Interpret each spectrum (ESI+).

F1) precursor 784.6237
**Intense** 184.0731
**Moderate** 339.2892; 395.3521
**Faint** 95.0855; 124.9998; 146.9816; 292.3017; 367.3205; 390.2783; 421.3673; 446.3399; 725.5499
Likely the lipid PE O-40:3 (C45H86NO7P, [M+H]+). It comes off at 62.2 min.
Fragment ions: 184.0731: C5H15NO4P+; 339.2892: C21H39O3+; 367.3205: C23H43O3+; 395.3521: C25H47O3+; 421.3673: C27H49O3+

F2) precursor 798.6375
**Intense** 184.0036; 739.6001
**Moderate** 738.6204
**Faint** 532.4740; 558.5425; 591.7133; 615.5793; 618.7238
Best ion formula, uncertain: C46H89NO7P+. This ion alone may not settle the call. It comes off at 62.3 min.
Fragment ions: 739.6001: C44H84O6P+ (C2H5NO lost)

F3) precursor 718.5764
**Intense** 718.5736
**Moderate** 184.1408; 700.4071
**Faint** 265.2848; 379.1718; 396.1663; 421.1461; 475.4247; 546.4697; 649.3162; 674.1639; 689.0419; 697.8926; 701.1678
Best ion formula, uncertain: C40H81NO7P+. A better scan would help confirm this. It comes off at 62.4 min.

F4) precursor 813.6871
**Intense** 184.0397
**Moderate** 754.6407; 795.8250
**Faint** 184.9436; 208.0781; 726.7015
Ion C47H94N2O6P+, likely [M+H]+ of C47H93N2O6P; structure open. A better scan would help confirm this. It comes off at 62.5 min.
Fragment ions: 184.0397: C11H6NO2+

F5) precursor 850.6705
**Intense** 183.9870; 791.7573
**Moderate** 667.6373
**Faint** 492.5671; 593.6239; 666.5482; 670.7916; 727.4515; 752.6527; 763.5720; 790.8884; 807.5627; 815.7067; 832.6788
Best ion formula, uncertain: C50H93NO7P+. It comes off at 62.5 min.

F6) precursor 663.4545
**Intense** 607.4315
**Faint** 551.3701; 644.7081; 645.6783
The ion is C42H64O4P+. A better scan would help confirm this. It comes off at 62.5 min.

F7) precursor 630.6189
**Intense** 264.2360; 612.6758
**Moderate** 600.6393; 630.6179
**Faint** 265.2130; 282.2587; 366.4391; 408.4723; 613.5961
The ion is C42H80NO2+. A better scan would help confirm this. Much of the strong signal is not assigned to this ion. It comes off at 62.6 min.

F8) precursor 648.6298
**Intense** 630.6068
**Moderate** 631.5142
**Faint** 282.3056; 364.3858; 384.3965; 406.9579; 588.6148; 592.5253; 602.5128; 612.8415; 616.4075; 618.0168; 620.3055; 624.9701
The ion is C42H82NO3+. A better scan would help confirm this. It comes off at 62.6 min.

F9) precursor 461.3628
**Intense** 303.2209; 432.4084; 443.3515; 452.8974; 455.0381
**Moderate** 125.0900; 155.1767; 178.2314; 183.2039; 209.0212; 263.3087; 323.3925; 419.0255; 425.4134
Best ion formula, uncertain: C29H49O4+. A better scan would help confirm this. It comes off at 62.7 min.

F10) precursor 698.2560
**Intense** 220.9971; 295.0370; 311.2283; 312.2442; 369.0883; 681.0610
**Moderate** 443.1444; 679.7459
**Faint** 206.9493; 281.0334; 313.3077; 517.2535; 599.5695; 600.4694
Likely siloxane background ion. A better scan would help confirm this. It comes off at 62.8 min.

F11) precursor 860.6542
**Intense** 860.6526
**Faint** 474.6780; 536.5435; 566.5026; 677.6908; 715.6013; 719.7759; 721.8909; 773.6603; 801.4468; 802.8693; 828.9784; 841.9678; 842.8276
Best ion formula, uncertain: C51H91NO7P+. A better scan would help confirm this. It comes off at 62.9 min.

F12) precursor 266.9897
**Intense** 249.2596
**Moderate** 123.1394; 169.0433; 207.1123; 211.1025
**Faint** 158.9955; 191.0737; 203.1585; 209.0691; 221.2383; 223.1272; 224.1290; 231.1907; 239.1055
Likely inorganic or metal-containing ion. A better scan would help confirm this. It comes off at 63.0 min.

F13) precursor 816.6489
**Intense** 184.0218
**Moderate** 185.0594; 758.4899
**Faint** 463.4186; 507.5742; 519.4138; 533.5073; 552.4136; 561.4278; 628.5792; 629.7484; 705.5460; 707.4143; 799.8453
Best ion formula, uncertain: C46H91NO8P+. It comes off at 63.1 min.

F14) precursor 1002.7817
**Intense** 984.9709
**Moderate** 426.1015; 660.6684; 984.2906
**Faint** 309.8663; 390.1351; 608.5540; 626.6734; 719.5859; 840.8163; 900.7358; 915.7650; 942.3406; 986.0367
Best ion formula, uncertain: C56H108NO13+. It comes off at 63.2 min.

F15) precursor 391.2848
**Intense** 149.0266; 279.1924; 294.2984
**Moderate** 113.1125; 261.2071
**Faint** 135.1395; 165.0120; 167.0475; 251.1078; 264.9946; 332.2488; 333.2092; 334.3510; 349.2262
Best ion formula, uncertain: C24H39O4+. Much of the strong signal is not assigned to this ion. It comes off at 63.3 min.

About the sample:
Organism: Homo sapiens
Mass spectrometer: LTQ Orbitrap Velos
Preparation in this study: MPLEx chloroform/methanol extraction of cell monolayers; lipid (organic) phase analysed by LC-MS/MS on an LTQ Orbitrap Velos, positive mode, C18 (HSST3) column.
Sample: extract: MPLEx chloroform/methanol, organic phase (lipids); treatment: mock infection; material: cultured lung cells, lipid extract; method: lipidomics LC-MS/MS, positive mode, C18 column, LTQ Orbitrap Velos; strain: Calu-3; time: 0 h
Study: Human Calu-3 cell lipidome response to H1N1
Keywords: omics, lipidomics, H7N9
